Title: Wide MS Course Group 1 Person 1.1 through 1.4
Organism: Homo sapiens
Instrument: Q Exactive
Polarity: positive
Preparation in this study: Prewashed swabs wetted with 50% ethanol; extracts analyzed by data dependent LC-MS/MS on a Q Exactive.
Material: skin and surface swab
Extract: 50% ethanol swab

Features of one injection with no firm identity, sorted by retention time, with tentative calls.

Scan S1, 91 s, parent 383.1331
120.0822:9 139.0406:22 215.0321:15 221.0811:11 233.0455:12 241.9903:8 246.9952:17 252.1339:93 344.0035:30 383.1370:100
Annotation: Losses from the precursor: C6H10O5 to 221.0811.

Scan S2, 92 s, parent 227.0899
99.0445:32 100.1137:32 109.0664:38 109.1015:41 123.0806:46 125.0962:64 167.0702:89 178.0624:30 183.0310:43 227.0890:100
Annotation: Small ions: 125.0962 C8H13O+, 123.0806 C8H11O+, 109.1015 C8H13+, 99.0445 C5H7O2+.

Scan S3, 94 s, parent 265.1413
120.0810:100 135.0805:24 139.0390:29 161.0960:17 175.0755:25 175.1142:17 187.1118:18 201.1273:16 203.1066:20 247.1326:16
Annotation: Small ions: 120.0810 C8H10N+. Possible markers: 120.0810 (phenylalanine immonium).

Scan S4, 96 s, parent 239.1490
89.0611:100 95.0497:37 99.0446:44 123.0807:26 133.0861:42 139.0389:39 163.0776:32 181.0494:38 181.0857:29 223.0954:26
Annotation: Best ion formula, uncertain: C10H23O6+. Possibly formed in the source. Some main peaks are unassigned, so the spectrum may be mixed.

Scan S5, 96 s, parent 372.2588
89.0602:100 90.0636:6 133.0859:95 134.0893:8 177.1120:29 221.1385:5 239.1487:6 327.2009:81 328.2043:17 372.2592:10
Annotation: Ion C16H38NO8+, likely [M+NH4]+ of C16H34O8; structure open. Likely class: Organooxygen compounds. (p = 0.87).
Candidates for C16H34O8 [M+NH4]+, with the chance of each: CCOCCOCCOCCOCCOCCOCCOCCO, p=30%; CCC(O)COCCOCCOCCOCCOCCOCCO, p=5%; none of these, p=65%
Assigned peaks: 372.2592 C16H38NO8+ precursor; 327.2009 C14H31O8+; 239.1487 C10H23O6+; 177.1120 C8H17O4+; 133.0859 C6H13O3+; 89.0602 C4H9O2+

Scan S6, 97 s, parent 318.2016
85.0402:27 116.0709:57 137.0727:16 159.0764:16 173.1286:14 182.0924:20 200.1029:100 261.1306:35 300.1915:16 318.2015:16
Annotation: Best ion formula, uncertain: C14H28N3O5+. (p = 0.61).
Assigned peaks: 318.2015 C14H28N3O5+ precursor; 300.1915 C14H26N3O4+; 200.1029 C8H14N3O3+; 173.1286 C8H17N2O2+; 159.0764 C6H11N2O3+; 116.0709 C5H10NO2+; 85.0402 C3H5N2O+

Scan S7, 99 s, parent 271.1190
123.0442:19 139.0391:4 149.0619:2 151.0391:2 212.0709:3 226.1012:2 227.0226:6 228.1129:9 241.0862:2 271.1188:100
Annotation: Losses from the precursor: HNCO to 228.1129. Small ions: 139.0391 C7H7O3+, 123.0442 C7H7O2+.

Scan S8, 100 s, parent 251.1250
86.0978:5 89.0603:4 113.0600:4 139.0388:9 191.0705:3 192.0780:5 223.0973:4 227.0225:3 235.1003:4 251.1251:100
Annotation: Small ions: 113.0600 C6H9O2+, 89.0603 C4H9O2+. Possible markers: 89.0603 (polyethylene glycol unit).

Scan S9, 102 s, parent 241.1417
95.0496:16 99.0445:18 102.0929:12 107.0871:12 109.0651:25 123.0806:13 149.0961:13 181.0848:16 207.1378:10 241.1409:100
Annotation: Small ions: 149.0961 C10H13O+, 123.0806 C8H11O+.

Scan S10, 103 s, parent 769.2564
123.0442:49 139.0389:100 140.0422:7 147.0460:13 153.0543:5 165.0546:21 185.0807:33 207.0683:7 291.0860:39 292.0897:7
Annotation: Best ion formula, uncertain: C35H45O19+. (p = 0.67).
Assigned peaks: 291.0860 C15H15O6+; 185.0807 C9H13O4+; 165.0546 C9H9O3+; 153.0543 C8H9O3+; 139.0389 C7H7O3+; 123.0442 C7H7O2+

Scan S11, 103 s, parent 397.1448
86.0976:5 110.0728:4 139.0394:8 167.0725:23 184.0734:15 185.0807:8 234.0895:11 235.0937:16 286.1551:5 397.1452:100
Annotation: Losses from the precursor: C6H10O5 to 235.0937. Small ions: 139.0394 C7H7O3+.

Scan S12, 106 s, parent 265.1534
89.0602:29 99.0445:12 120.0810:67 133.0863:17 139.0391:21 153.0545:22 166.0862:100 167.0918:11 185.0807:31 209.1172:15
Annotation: Ion C14H21N2O3+, likely [M+H]+ of C14H20N2O3; structure open. Likely class: Carboxylic acids and derivatives. (p = 0.79).
Candidates for C14H20N2O3 [M+H]+, with the chance of each: Valylphenylalanine, CC(C)C(N)C(=O)NC(Cc1ccccc1)C(=O)O, p=11%; none of these, p=89%
Assigned peaks: 209.1172 C12H17O3+; 166.0862 C9H12NO2+; 153.0545 C8H9O3+; 139.0391 C7H7O3+; 120.0810 C8H10N+; 99.0445 C5H7O2+

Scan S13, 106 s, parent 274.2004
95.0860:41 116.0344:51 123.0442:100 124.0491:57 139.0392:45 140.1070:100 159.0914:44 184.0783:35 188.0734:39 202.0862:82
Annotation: Best ion formula, uncertain: C14H28NO4+. A better scan would help confirm this.

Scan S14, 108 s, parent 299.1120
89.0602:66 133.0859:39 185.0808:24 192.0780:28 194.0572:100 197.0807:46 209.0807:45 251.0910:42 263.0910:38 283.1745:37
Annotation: Losses from the precursor: 2 H2O to 263.0910. Small ions: 133.0859 C6H13O3+, 89.0602 C4H9O2+. Possible markers: 133.0859 (polyethylene glycol unit), 89.0602 (polyethylene glycol unit).

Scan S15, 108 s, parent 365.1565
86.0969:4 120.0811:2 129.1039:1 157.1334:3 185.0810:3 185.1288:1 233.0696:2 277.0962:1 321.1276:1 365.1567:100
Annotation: Small ions: 120.0811 C8H10N+, 86.0969 C5H12N+. Possible markers: 120.0811 (phenylalanine immonium), 86.0969 (leucine or isoleucine immonium).

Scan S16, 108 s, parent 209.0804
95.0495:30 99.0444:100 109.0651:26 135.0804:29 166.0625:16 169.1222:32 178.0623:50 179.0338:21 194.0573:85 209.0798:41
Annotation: Ion C11H13O4+, likely [M+H]+ of C11H12O4; structure open. (p = 0.82).
Candidates for C11H12O4 [M+H]+, with the chance of each: 4,6,7-trimethoxy-1-benzofuran, COc1cc(OC)c2ccoc2c1OC, p=21%; 4,5,7-trimethoxy-2-benzofuran, COc1cc(OC)c2cocc2c1OC, p=4%; 4,5,6-trimethoxy-1-benzofuran, COc1cc2occc2c(OC)c1OC, p=4%; none of these, p=71%
Assigned peaks: 209.0798 C11H13O4+ precursor; 194.0573 C10H10O4+•; 179.0338 C9H7O4+; 178.0623 C10H10O3+•; 166.0625 C9H10O3+•; 135.0804 C9H11O+; 109.0651 C7H9O+; 99.0444 C5H7O2+; 95.0495 C6H7O+

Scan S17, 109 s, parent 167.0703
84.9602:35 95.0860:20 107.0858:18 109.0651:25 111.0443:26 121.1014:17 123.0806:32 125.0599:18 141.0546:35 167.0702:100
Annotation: Losses from the precursor: C2H2O to 125.0599, CO2 to 123.0806. Small ions: 141.0546 C7H9O3+, 125.0599 C7H9O2+, 123.0806 C8H11O+, 111.0443 C6H7O2+, 109.0651 C7H9O+, 107.0858 C8H11+, 95.0860 C7H11+.

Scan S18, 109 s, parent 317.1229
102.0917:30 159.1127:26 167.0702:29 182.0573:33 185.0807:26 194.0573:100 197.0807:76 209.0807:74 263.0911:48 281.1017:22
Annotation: Losses from the precursor: 2 H2O to 281.1017, 3 H2O to 263.0911, C5H8O4 to 185.0807. Small ions: 102.0917 C5H12NO+.

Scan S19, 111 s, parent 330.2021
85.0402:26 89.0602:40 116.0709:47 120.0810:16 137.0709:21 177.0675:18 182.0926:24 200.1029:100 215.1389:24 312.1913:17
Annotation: Ranked ion formulas (unconfirmed): C15H28N3O5+ (80% of fragment height). Top candidate: [M+H]+ of C15H27N3O5. Assuming C15H28N3O5+: assigned ions: 312.1913 C15H26N3O4+, 215.1389 C10H19N2O3+, 200.1029 C8H14N3O3+, 182.0926 C8H12N3O2+, 137.0709 C7H9N2O+, 120.0810 C8H10N+, 116.0709 C5H10NO2+, 89.0602 C4H9O2+, 85.0402 C3H5N2O+. Losses from the precursor: H2O to 312.1913.

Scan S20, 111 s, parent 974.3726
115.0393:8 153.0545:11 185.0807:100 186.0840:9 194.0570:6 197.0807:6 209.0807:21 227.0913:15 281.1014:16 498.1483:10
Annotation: Best ion formula, uncertain: C40H64NO26+. (p = 0.67).
Assigned peaks: 498.1483 C36H20NO2+; 281.1014 C14H17O6+; 227.0913 C11H15O5+; 209.0807 C11H13O4+; 197.0807 C10H13O4+; 185.0807 C9H13O4+; 153.0545 C8H9O3+; 115.0393 C5H7O3+

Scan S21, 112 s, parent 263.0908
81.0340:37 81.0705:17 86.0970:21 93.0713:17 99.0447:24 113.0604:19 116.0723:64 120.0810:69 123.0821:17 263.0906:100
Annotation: Small ions: 120.0810 C8H10N+, 113.0604 C6H9O2+, 99.0447 C5H7O2+, 86.0970 C5H12N+, 81.0705 C6H9+, 81.0340 C5H5O+. Possible markers: 120.0810 (phenylalanine immonium), 86.0970 (leucine or isoleucine immonium).

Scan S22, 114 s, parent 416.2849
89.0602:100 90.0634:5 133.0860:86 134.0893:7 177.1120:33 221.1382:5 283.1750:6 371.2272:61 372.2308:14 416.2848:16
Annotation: Ion C18H42NO9+, likely [M+NH4]+ of C18H38O9; structure open. Likely class: Organooxygen compounds. (p = 0.84).
Candidates for C18H38O9 [M+NH4]+, with the chance of each: 3,6,9,12,15,18,21,24-octaoxahexacosan-1-ol, CCOCCOCCOCCOCCOCCOCCOCCOCCO, p=41%; none of these, p=59%
Assigned peaks: 416.2848 C18H42NO9+ precursor; 371.2272 C16H35O9+; 283.1750 C12H27O7+; 221.1382 C10H21O5+; 177.1120 C8H17O4+; 133.0860 C6H13O3+; 89.0602 C4H9O2+

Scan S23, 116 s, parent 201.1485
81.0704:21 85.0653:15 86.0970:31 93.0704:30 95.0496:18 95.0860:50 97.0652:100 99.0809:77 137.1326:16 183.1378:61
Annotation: Losses from the precursor: H2O to 183.1378, CH2O2 + H2O to 137.1326. Small ions: 137.1326 C10H17+, 99.0809 C6H11O+, 97.0652 C6H9O+, 95.0860 C7H11+, 85.0653 C5H9O+, 81.0704 C6H9+.

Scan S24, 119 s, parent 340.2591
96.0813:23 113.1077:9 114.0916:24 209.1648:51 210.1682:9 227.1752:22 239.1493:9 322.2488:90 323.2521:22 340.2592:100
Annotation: [M+H]+ of C18H33N3O3, probably O=C1CCCCCNC(=O)CCCCCNC(=O)CCCCCN1. (p = 0.72).
Candidates for C18H33N3O3 [M+H]+, with the chance of each: O=C1CCCCCNC(=O)CCCCCNC(=O)CCCCCN1, p=72%; none of these, p=28%
Assigned peaks: 340.2592 C18H34N3O3+ precursor; 322.2488 C18H32N3O2+; 227.1752 C12H23N2O2+; 209.1648 C12H21N2O+; 114.0916 C6H12NO+; 113.1077 C6H13N2+; 96.0813 C6H10N+

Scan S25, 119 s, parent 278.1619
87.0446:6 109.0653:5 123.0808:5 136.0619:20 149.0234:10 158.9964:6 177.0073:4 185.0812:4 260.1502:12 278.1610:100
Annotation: Small ions: 136.0619 C5H6N5+, 87.0446 C4H7O2+. Possible markers: 136.0619 (protonated adenine).

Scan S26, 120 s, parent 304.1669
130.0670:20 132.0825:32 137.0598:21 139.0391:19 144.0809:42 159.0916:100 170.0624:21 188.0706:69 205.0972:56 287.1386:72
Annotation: Best ion formula, uncertain: C16H22N3O3+. A better scan would help confirm this. (p = 0.59).
Candidates for C16H21N3O3 [M+H]+, with the chance of each: tryptophylvaline, CC(C)C(NC(=O)C(N)Cc1c[nH]c2ccccc12)C(=O)O, p=30%; Val-trp, CC(C)C(N)C(=O)NC(Cc1c[nH]c2ccccc12)C(=O)O, p=6%; none of these, p=64%
Assigned peaks: 287.1386 C16H19N2O3+; 205.0972 C11H13N2O2+; 188.0706 C11H10NO2+; 159.0916 C10H11N2+; 144.0809 C10H10N+; 139.0391 C7H7O3+; 137.0598 C8H9O2+

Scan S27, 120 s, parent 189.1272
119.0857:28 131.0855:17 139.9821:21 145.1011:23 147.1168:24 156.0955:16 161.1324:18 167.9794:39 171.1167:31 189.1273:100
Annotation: Ion formula C13H17O+; adduct and structure open.

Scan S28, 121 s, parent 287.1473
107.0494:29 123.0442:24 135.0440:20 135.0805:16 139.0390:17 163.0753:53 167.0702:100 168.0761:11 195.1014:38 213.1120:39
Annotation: Ion C14H23O6+, likely [M+H]+ of C14H22O6; structure open. (p = 0.87).
Candidates for C14H22O6 [M+H]+, with the chance of each: COc1cc(CCCO)cc(OC)c1OC(CO)CO, p=14%; none of these, p=86%
Assigned peaks: 213.1120 C11H17O4+; 195.1014 C11H15O3+; 167.0702 C9H11O3+; 139.0390 C7H7O3+; 135.0805 C9H11O+; 135.0440 C8H7O2+; 123.0442 C7H7O2+; 107.0494 C7H7O+

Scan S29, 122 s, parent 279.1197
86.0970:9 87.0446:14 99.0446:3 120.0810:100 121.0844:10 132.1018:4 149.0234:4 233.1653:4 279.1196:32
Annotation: Small ions: 87.0446 C4H7O2+, 86.0970 C5H12N+.

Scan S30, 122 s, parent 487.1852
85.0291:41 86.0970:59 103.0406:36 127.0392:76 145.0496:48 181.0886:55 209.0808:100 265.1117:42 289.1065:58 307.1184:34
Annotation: Small ions: 127.0392 C6H7O3+, 86.0970 C5H12N+, 85.0291 C4H5O2+. Possible markers: 86.0970 (leucine or isoleucine immonium).

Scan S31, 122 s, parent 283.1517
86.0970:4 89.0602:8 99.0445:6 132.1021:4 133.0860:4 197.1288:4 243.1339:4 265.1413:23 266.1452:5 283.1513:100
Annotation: Losses from the precursor: H2O to 265.1413. Small ions: 133.0860 C6H13O3+, 132.1021 C6H14NO2+, 99.0445 C5H7O2+, 89.0602 C4H9O2+, 86.0970 C5H12N+. Possible markers: 133.0860 (polyethylene glycol unit), 89.0602 (polyethylene glycol unit), 86.0970 (leucine or isoleucine immonium).

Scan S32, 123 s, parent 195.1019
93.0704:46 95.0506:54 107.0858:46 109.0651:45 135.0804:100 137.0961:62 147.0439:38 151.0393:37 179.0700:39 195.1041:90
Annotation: Losses from the precursor: C2H4O2 to 135.0804. Small ions: 137.0961 C9H13O+, 135.0804 C9H11O+, 109.0651 C7H9O+, 107.0858 C8H11+, 93.0704 C7H9+.

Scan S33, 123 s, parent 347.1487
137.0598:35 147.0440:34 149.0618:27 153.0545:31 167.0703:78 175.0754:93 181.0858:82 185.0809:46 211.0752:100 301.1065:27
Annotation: Losses from the precursor: C2H6O to 301.1065.

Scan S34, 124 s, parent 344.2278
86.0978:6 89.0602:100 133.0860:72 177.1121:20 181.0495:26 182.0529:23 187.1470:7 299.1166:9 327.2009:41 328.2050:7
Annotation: [M+NH4]+ of C14H30O8, probably heptaethylene glycol, OCCOCCOCCOCCOCCOCCOCCO. (p = 0.77).
Candidates for C14H30O8 [M+NH4]+, with the chance of each: heptaethylene glycol, OCCOCCOCCOCCOCCOCCOCCO, p=77%; none of these, p=23%
Assigned peaks: 327.2009 C14H31O8+; 177.1121 C8H17O4+ (piece *CCOCCOCCOCCO); 133.0860 C6H13O3+ (piece *CCOCCOCCO); 89.0602 C4H9O2+ (piece *CCOCCO)
